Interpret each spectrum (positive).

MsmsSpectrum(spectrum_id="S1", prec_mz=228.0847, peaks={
    154.0479: (100, "C7H8NO3+ (loss of C3H6O2)"),
    138.0529: (60, "C7H8NO2+ (loss of C3H6O3)"),
    110.0586: (40, "C6H8NO+ (loss of C4H6O4)"),
    180.0637: (27, "C9H10NO3+ (loss of CH4O2)"),
    80.0489: (20, "C5H6N+ (loss of C5H8O5)"),
    126.0530: (20, "C6H8NO2+ (loss of C4H6O3)"),
    136.0733: (15, "C8H10NO+ (loss of C2H4O4)"),
    138.0892: (14, "C8H12NO+ (loss of C2H2O4)"),
    164.0683: (14, "C9H10NO2+ (loss of CH2O2 + H2O)"),
    108.0426: (6, "C6H6NO+ (loss of C4H8O4)"),
    210.0736: (6, "C10H12NO4+ (loss of H2O)"),
    155.0508: 5,
    228.0843: (4, "C10H14NO5+ (precursor)"),
    192.0636: (4, "C10H10NO3+ (loss of 2 H2O)")
})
Tentative composition C10H14NO5+. This scan alone may not settle the call. tR 21 s.

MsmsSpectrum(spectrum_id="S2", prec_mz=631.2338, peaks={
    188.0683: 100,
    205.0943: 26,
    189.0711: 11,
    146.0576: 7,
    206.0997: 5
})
Tentative composition C27H42NaO15+. The selected precursor is its M+2 isotope peak. tR 56 s.

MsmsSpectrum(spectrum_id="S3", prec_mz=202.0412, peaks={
    202.0411: (100, "C10H8N3S+ (precursor)"),
    175.0303: (80, "C9H7N2S+ (loss of HCN)"),
    131.0583: (21, "C8H7N2+ (loss of C2HNS)"),
    176.0333: 8,
    143.0573: (3, "C9H7N2+ (loss of CHNS)"),
    158.0692: (3, "C9H8N3+ (loss of CS)"),
    177.0255: 3
})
Likely Thiabendazole, c1ccc2[nH]c(-c3cscn3)nc2c1 (C10H7N3S, [M+H]+). Likely class: Benzimidazoles. tR 126 s.
Structure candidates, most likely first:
Thiabendazole, c1ccc2[nH]c(-c3cscn3)nc2c1 as [M+H]+: 81%
4-(3H-benzimidazol-1-ium-1-yl)-1,3-thiazole, c1ccc2c(c1)[nH]c[n+]2-c1cscn1 as [M+H]+: 7%
none of these: 12%

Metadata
Source given for the study: food metagenome
Mass spectrometer: maXis
Sample metadata: extract: ethanol-water (19:1); material: Lime_peel; setting: solid material, frozen; food category: food_source_plant; method: C18 reverse phase UHPLC, ESI positive, Bruker maXis impact HD
Data set: GFOP - Food - Beverage - Data set 1
Repository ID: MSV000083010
